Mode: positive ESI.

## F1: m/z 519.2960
67.054:8[C5H7+] 95.049:20[C6H7O+] 113.060:14[C6H9O2+] 120.057:8 123.081:9[C8H11O+] 151.039:13[C8H7O3+] 191.071:15[C11H11O3+] 206.057:6 217.049:9[C12H9O4+] 231.065:33[C13H11O4+] 243.065:12[C14H11O4+] 247.060:11[C13H11O5+] 257.045:32[C14H9O5+] 273.076:9[C15H13O5+] 285.076:10[C16H13O5+] 309.185:15[C21H25O2+] 311.200:7[C21H27O2+] 313.035:11 327.195:18[C21H27O3+] 345.207:11[C21H29O4+] 373.201:13[C22H29O5+] 387.232:7[C27H31O2+] 405.243:18[C27H33O3+] 423.253:28[C27H35O4+] 441.263:44[C27H37O5+] 442.267:7 445.090:7 463.103:8 473.086:100 474.090:21 483.275:14[C29H39O6+] 491.097:92 492.101:20 501.131:13 501.284:28[C29H41O7+] 519.291:33[C29H43O8+ precursor]
Annotation: Best ion formula, uncertain: C29H43O8+. Confidence 0.78. Retention 4.9 min.

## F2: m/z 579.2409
163.073:100[C8H12NaO2+] 165.088:9[C8H14NaO2+] 177.088:18[C9H14NaO2+] 195.099:18[C9H16NaO3+] 207.099:12[C10H16NaO3+] 225.110:49[C10H18NaO4+] 239.125:4[C11H20NaO4+] 243.065:19[C14H11O4+] 245.083:5 270.076:10 273.076:14[C15H13O5+] 288.087:5 303.086:9[C16H15O6+] 305.102:5[C16H17O6+] 435.141:6 453.150:11 482.126:4 498.121:5 501.078:5 526.116:6 543.132:29 544.128:19 561.110:6 562.135:11
Annotation: Best ion formula, uncertain: C27H40NaO12+. Confidence 0.59. Retention 4.6 min.

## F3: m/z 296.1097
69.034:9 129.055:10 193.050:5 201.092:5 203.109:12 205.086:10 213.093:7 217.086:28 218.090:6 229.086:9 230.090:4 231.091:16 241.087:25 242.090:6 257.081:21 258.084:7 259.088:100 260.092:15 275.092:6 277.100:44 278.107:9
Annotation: Fragments with one fitting formula: 129.055 C6H9O3+, 69.034 C4H5O+. Retention 3.9 min.

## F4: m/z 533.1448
151.039:7[C8H7O3+] 163.073:5 215.071:6[C13H11O3+] 243.065:12[C14H11O4+] 257.081:4[C15H13O4+] 273.075:9[C15H13O5+] 311.055:6[C17H11O6+] 393.113:4[C26H17O4+] 407.132:4 410.115:5 421.108:6[C27H17O5+] 422.115:5 425.140:10[C27H21O5+] 435.124:10[C28H19O5+] 438.110:10 439.118:5[C27H19O6+] 443.151:7 451.119:6[C28H19O6+] 453.134:24[C28H21O6+] 456.121:4 469.128:6[C28H21O7+] 471.145:21[C28H23O7+] 479.112:7[C29H19O7+] 489.155:100[C28H25O8+] 490.158:17 497.123:6[C29H21O8+] 515.134:29[C29H23O9+] 516.140:4
Annotation: Ion C29H25O10+, likely [M+H]+ of C29H24O10; structure open. Confidence 0.78. Retention 4.3 min.

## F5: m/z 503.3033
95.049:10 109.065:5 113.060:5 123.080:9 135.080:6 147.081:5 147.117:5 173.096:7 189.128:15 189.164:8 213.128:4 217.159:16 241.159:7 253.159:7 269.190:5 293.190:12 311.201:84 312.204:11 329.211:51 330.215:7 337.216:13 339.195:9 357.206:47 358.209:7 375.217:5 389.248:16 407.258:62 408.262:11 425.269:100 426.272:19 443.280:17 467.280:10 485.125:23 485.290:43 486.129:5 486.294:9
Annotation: Fragments with one fitting formula: 135.080 C9H11O+, 123.080 C8H11O+, 113.060 C6H9O2+, 95.049 C6H7O+. Retention 4.5 min.

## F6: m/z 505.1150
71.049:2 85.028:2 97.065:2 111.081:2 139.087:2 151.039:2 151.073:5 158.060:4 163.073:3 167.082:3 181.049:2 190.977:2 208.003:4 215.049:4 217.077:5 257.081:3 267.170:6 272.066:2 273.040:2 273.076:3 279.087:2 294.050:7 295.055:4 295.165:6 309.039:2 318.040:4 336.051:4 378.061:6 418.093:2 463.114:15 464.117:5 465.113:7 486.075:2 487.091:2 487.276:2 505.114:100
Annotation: Fragments with one fitting formula: 167.082 C8H11N2O2+, 139.087 C7H11N2O+, 111.081 C7H11O+, 97.065 C6H9O+, 85.028 C4H5O2+, 71.049 C4H7O+. Retention 3.9 min.

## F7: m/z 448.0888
282.076:11[C13H15ClN2O3+•] 294.076:7 295.082:5 298.053:13[C16H12NO3S+] 299.059:4 300.070:10 326.048:100 327.051:32 328.066:17[C17H12ClFN3O+] 329.068:5 336.004:7[C19H8ClFNS+] 337.082:6[C18H19ClFOS+] 344.059:74[C20H11ClN3O+] 345.061:25 346.058:5[C17H14ClFN3S+] 383.089:14 384.092:5 392.066:31 411.288:9 429.074:37 429.298:4 430.078:14 448.086:13[C21H20ClFN3O3S+ precursor]
Annotation: Ion C21H20ClFN3O3S+, likely [M+H]+ of C21H19ClFN3O3S; structure open. Confidence 0.75. Retention 4.9 min.
Candidates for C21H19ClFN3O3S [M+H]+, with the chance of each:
- CC(CS(C)=O)NC(=O)c1cc(-c2ccc(Cl)cc2)nn(-c2cccc(F)c2)c1=O: 0.41
- other: 0.59

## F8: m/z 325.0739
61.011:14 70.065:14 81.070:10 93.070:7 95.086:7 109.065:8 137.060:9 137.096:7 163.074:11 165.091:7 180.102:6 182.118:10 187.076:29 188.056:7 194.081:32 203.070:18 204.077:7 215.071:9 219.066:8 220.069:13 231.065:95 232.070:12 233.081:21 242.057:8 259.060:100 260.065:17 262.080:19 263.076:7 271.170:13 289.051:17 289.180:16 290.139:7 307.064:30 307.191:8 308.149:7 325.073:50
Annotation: Losses from the precursor: H2O to 307.064. Fragments with one fitting formula: 137.096 C9H13O+, 137.060 C8H9O2+, 109.065 C7H9O+, 95.086 C7H11+, 93.070 C7H9+, 81.070 C6H9+, 70.065 C4H8N+. Retention 4.0 min.

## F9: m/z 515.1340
151.073:10 191.070:86[C11H11O3+] 203.070:19[C12H11O3+] 231.029:19[C12H7O5+] 243.065:9[C14H11O4+] 257.081:13[C15H13O4+] 258.092:42 283.060:13[C16H11O5+] 285.076:9[C16H13O5+] 297.076:12[C17H13O5+] 323.054:25[C18H11O6+] 382.119:14[C25H18O4+•] 409.106:10[C26H17O5+] 410.115:15[C26H18O5+•] 423.125:16 425.139:76[C27H21O5+] 436.092:12 437.100:19 441.134:42[C27H21O6+] 450.150:12 451.116:36 452.167:61 453.127:64 454.096:17 464.088:10[C28H16O7+•] 466.103:11[C28H18O7+•] 469.128:68[C28H21O7+] 470.119:10 478.145:18 479.108:36 482.100:42[C28H18O8+•] 487.139:19[C28H23O8+] 496.157:36 497.119:77 498.125:16 515.134:100[C29H23O9+ precursor]
Annotation: Best ion formula, uncertain: C29H23O9+. Confidence 0.83. Retention 3.9 min.

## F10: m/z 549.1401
89.060:5[C4H9O2+] 168.102:5 191.070:28[C11H11O3+] 219.065:27[C12H11O4+] 257.081:5[C15H13O4+] 267.171:11 268.174:14 281.081:17[C17H13O4+] 295.165:12 296.169:18 309.076:5[C18H13O5+] 399.123:26[C25H19O5+] 400.126:4 443.113:52[C26H19O7+] 444.116:8 457.131:4 459.144:11[C27H23O7+] 461.123:100[C26H21O8+] 462.127:16 475.139:8[C27H23O8+] 485.126:9 503.134:29[C28H23O9+] 504.138:5 531.085:5 549.141:33[C29H25O11+ precursor]
Annotation: Ion C29H25O11+, likely [M+H]+ of C29H24O11; structure open. Confidence 0.84. Retention 4.0 min.

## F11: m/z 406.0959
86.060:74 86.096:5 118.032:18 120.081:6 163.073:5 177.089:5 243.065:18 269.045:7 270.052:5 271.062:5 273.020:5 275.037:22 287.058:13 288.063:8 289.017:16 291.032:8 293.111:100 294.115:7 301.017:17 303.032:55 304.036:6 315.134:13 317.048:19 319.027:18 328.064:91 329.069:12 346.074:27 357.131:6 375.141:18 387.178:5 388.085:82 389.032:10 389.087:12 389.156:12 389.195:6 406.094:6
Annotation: Losses from the precursor: H2O to 388.085, C2H4O2 to 346.074. Fragments with one fitting formula: 120.081 C8H10N+, 86.096 C5H12N+, 86.060 C4H8NO+. Retention 4.2 min.

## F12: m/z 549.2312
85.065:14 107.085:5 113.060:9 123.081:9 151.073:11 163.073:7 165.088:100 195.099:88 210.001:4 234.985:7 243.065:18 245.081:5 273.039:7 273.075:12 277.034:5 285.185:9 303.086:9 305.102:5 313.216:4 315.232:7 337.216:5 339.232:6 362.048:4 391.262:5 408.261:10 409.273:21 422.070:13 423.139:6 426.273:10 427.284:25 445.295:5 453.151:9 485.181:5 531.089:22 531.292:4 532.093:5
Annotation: Fragments with one fitting formula: 123.081 C8H11O+, 113.060 C6H9O2+, 85.065 C5H9O+. Retention 4.6 min.

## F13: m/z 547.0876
177.058:13 191.070:16 203.034:6[C11H7O4+] 205.050:6[C11H9O4+] 219.065:12[C12H11O4+] 231.065:7[C13H11O4+] 243.065:9[C14H11O4+] 244.073:11[C14H12O4+•] 259.027:28 267.171:5 271.027:31 271.062:7 283.027:6 289.071:13 295.024:7 295.165:6 301.034:5[C15H9O7+] 311.019:40 323.019:8 325.035:7[C17H9O7+] 337.034:12 397.070:7[C24H13O6+] 425.065:8[C25H13O7+] 439.080:8 455.077:36[C26H15O8+] 456.079:5 467.074:7 473.088:5[C26H17O9+] 483.070:26[C27H15O9+] 485.084:7 493.055:9 501.082:77[C27H17O10+] 502.085:12 511.066:19[C28H15O10+] 529.075:33[C28H17O11+] 547.087:100[C28H19O12+ precursor]
Annotation: Ion C28H19O12+, likely [M+H]+ of C28H18O12; structure open. Confidence 0.78. Retention 3.8 min.

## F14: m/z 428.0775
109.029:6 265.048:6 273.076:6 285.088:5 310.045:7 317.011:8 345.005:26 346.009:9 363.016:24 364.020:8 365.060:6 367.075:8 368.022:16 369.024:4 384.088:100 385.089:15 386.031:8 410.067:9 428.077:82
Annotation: Candidate ion formulas, none certain: C18H20Cl2N3O5+, score 0.26. Losses from the precursor: CO2 to 384.088. Fragments with one fitting formula: 109.029 C6H5O2+. Retention 4.2 min.

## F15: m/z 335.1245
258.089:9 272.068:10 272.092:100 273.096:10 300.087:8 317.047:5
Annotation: Candidate ion formulas, none certain: C16H19N2O6+, score 0.69. If right, neutral C16H18N2O6, [M+H]+. Assuming C16H19N2O6+: assigned ions: 300.087 C16H14NO5+, 272.092 C15H14NO4+. Retention 4.2 min.

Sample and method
Source: Alternaria
Instrument: Q Exactive
Time: 3 weeks
Method: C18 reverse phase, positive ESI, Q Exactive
Extract: ethyl acetate
Material: fungal culture extract
Project: Chemical and Genetic Fungal Diversity
Keywords: LCMS, ALTERNARIA
